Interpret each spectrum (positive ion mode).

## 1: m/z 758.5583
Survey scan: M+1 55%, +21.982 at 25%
- 758.5586 = 34 = precursor
- 185.0736 = 5
- 184.0705 = 100 = C5H15NO4P+
- 124.9977 = 5 = C2H6O4P+
-> Probably PC 34:2, C42H80NO8P, as [M+H]+. This scan alone may not settle the call. Estimated probability 0.86. It comes off at 824 s. Collision energy 20.

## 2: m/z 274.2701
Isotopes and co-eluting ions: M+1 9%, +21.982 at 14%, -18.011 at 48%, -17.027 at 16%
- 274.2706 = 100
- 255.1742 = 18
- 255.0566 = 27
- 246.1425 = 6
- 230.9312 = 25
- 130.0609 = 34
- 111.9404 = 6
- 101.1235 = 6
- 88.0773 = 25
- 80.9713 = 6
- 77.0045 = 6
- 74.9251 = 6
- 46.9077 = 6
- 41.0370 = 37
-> Ion formula C16H36NO2+; adduct and structure open. This scan alone may not settle the call. It comes off at 824 s. Collision energy 20.

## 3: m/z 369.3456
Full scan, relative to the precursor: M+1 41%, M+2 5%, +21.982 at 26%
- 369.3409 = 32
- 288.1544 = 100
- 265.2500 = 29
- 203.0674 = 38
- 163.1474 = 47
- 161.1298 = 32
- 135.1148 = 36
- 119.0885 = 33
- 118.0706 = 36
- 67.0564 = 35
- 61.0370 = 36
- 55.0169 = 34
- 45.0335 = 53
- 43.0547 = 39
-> Fragments with one fitting formula: 55.0169 C3H3O+, 45.0335 C2H5O+, 43.0547 C3H7+. It comes off at 827 s. Collision energy 20.

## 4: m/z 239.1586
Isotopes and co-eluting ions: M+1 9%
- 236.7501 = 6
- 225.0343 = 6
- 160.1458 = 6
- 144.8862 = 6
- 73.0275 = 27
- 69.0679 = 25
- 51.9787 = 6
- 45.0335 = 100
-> Fragments with one fitting formula: 73.0275 C3H5O2+, 69.0679 C5H9+, 45.0335 C2H5O+. Candidate ion formulas, none certain: C9H23N2O5+, score 0.15. It comes off at 828 s. Collision energy 20.

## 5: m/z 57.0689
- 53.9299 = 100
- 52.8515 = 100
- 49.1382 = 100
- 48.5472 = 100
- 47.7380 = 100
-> Tentative composition C4H9+. May be an in-source fragment. Much of the strong signal is not assigned to this ion. It comes off at 829 s. Collision energy 20.

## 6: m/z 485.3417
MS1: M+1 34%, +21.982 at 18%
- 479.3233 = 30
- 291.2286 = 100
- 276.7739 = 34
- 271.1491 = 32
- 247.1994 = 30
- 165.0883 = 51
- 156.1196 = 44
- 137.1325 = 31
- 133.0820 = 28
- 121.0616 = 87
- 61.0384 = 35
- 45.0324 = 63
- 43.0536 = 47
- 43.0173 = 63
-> Tentative composition C27H49O7+. Much of the strong signal is not assigned to this ion. It comes off at 830 s. Collision energy 20.

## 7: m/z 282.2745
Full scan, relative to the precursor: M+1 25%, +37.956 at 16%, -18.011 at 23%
- 265.0216 = 26
- 263.2345 = 23
- 133.0636 = 13
- 118.0889 = 5
- 106.0630 = 37
- 92.9307 = 5
- 69.0701 = 34 = C5H9+
- 58.0310 = 5
- 57.0321 = 24 = C3H5O+
- 55.0532 = 29 = C4H7+
- 45.0325 = 100 = C2H5O+
- 44.0587 = 14
- 43.0526 = 26 = C3H7+
- 43.0168 = 28 = C2H3O+
-> Tentative composition C18H36NO+. This scan alone may not settle the call. Estimated probability 0.73. It comes off at 832 s. Collision energy 20.

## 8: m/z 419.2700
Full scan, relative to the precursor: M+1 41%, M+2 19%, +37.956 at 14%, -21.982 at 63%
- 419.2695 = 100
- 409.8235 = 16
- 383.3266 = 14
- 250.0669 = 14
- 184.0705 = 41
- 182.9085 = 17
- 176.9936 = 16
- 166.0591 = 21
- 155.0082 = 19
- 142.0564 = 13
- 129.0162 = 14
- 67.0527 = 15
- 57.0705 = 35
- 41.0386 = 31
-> Fragments with one fitting formula: 57.0705 C4H9+, 41.0386 C3H5+. It comes off at 833 s. Collision energy 20.

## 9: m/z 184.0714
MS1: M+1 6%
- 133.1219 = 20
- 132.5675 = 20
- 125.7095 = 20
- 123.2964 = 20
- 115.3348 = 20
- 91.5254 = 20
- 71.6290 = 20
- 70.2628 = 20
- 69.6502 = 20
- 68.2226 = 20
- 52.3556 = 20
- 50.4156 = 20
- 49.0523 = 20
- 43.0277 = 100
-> Tentative composition C5H15NO4P+. This scan alone may not settle the call. Much of the strong signal is not assigned to this ion. It comes off at 835 s. Collision energy 20.

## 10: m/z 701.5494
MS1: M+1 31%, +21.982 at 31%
- 701.5450 = 11
- 337.2656 = 4
- 184.0705 = 100 = C5H15NO4P+
- 184.0258 = 4
-> Probably SM 34:2;O2, C39H77N2O6P, as [M+H]+. Estimated probability 0.75. It comes off at 836 s. Collision energy 20.

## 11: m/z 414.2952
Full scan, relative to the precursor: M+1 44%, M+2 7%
- 391.2067 = 51
- 319.9774 = 53
- 295.1912 = 63
- 278.2814 = 45 = C19H36N+ (loss of C7H4O3)
- 250.1414 = 53 = C14H20NO3+ (loss of C12H20)
- 195.1155 = 53 = C15H15+
- 165.0891 = 100 = C10H13O2+
- 133.0980 = 47
- 121.0620 = 46
- 107.0835 = 50 = C8H11+
- 86.0937 = 55
- 76.0377 = 63 = C2H6NO2+
- 45.0332 = 70 = C2H5O+
- 43.0558 = 71 = C3H7+
-> Tentative composition C26H40NO3+. Another ion of the same compound would help confirm this. Estimated probability 0.56. It comes off at 839 s. Collision energy 20.

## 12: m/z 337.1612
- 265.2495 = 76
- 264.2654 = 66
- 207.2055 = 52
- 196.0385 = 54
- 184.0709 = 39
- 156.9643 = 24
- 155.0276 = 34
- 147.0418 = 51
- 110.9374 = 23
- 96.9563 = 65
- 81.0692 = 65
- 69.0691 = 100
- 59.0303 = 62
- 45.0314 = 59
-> Fragments with one fitting formula: 69.0691 C5H9+, 45.0314 C2H5O+. The spectrum may be mixed. It comes off at 839 s. Collision energy 20.

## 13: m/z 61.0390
- 47.8684 = 18
- 44.0120 = 100 = CH2NO+ (loss of NH3)
- 43.0217 = 18
-> Tentative composition CH5N2O+. Estimated probability 0.63. It comes off at 840 s. Collision energy 20.
Chance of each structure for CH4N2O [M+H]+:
Urea, NC(N)=O, p=10%
Formylhydrazine, NNC=O, p=3%
something else, p=87%

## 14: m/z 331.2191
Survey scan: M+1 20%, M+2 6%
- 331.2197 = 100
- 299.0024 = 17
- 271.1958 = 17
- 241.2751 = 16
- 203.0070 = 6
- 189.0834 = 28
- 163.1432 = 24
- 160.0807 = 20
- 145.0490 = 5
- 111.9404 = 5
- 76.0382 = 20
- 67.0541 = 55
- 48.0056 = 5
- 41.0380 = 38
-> Fragments with one fitting formula: 76.0382 C2H6NO2+, 41.0380 C3H5+. It comes off at 840 s. Collision energy 20.

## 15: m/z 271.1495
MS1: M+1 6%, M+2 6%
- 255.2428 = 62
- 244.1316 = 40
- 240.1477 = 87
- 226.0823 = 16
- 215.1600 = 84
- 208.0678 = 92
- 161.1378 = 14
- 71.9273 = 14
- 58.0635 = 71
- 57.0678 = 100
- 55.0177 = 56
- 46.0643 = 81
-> Fragments with one fitting formula: 58.0635 C3H8N+, 57.0678 C4H9+, 55.0177 C3H3O+, 46.0643 C2H8N+. It comes off at 846 s. Collision energy 20.

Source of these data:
Sample origin: Homo sapiens
Acquired on: Bruker TIMS tof MS
Extract: FASP filtrate
Material: urine
This injection: chromatography: Reversed phase; Bruker Intensity Solo 1.8 C18-2 (2.1 × 100 mm 1.8 μm 90 Å); factor: Metabolite peak Area
Data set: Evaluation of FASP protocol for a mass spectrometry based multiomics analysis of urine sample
